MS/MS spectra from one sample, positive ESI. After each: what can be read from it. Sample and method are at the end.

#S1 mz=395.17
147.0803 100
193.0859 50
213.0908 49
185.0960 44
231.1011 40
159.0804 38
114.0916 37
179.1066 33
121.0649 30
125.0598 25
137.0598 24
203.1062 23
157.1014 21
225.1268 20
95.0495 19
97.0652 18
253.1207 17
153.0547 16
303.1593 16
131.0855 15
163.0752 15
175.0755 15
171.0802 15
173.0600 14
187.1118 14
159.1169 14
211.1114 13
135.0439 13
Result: Small ions: 159.1169 C12H15+, 157.1014 C12H13+, 153.0547 C8H9O3+, 147.0803 C10H11O+, 131.0855 C10H11+, 125.0598 C7H9O2+, 121.0649 C8H9O+, 114.0916 C6H12NO+, 97.0652 C6H9O+, 95.0495 C6H7O+. Observed at 157 s.

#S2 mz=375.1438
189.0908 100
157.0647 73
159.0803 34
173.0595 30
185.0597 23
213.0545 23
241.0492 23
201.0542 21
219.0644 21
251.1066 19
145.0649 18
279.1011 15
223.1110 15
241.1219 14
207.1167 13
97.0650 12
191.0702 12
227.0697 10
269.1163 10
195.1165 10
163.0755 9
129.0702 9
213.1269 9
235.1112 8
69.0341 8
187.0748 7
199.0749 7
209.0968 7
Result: Small ions: 159.0803 C11H11O+, 129.0702 C10H9+, 97.0650 C6H9O+, 69.0341 C4H5O+. Observed at 157 s.

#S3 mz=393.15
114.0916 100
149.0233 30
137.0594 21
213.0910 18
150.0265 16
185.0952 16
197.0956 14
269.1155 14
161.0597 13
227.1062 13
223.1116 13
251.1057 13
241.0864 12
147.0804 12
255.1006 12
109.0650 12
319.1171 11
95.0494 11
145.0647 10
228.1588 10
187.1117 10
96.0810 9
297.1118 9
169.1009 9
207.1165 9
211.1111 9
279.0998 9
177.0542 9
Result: Reads as calcium adduct ion (CaC15H31NO6S+). Observed at 157 s.

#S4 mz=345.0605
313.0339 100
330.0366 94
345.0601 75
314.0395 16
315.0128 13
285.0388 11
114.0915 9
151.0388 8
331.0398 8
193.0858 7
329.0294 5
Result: Small ions: 151.0388 C8H7O3+, 114.0915 C6H12NO+. Observed at 157 s.

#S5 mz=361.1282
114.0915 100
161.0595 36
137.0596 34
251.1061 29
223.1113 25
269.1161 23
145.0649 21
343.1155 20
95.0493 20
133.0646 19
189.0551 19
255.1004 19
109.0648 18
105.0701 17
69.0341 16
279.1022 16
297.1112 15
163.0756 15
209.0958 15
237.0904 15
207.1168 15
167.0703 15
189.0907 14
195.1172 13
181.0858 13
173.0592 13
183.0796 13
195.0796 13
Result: Small ions: 133.0646 C9H9O+, 114.0915 C6H12NO+, 109.0648 C7H9O+, 105.0701 C8H9+, 95.0493 C6H7O+, 69.0341 C4H5O+. Observed at 157 s.

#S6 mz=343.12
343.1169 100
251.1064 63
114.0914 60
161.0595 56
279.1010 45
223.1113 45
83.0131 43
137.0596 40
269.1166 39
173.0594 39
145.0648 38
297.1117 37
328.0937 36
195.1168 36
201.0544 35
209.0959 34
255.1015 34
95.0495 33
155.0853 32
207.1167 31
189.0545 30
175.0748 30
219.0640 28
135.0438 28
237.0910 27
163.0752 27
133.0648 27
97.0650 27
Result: Reads as calcium adduct ion (CaC12H28O6Cl+). Observed at 157 s.

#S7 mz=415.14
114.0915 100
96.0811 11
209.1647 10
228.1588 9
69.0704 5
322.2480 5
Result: Small ions: 114.0915 C6H12NO+, 96.0811 C6H10N+, 69.0704 C5H9+. Observed at 158 s.

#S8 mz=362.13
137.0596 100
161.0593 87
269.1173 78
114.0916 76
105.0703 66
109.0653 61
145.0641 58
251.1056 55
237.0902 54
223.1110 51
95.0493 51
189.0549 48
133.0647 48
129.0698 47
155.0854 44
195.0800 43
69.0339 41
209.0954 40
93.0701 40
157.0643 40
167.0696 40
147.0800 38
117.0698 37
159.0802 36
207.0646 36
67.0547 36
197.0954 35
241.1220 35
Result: Small ions: 155.0854 C12H11+, 129.0698 C10H9+, 117.0698 C9H9+, 114.0916 C6H12NO+, 109.0653 C7H9O+, 105.0703 C8H9+, 95.0493 C6H7O+, 93.0701 C7H9+, 69.0339 C4H5O+, 67.0547 C5H7+. Observed at 158 s.

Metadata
Source: Euphorbiaceae
Mass spectrometer: Q-Exactive Plus
Preparation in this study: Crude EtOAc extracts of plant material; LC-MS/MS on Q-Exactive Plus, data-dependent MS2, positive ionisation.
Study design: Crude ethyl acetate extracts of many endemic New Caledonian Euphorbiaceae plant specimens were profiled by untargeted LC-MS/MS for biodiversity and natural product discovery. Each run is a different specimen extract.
Sample: material: plant crude extract; setting: New Caledonia; method: Q-Exactive Plus, ddMS2, positive mode; extract: ethyl acetate
Data set: New Caledonian Euphorbiaceae part2
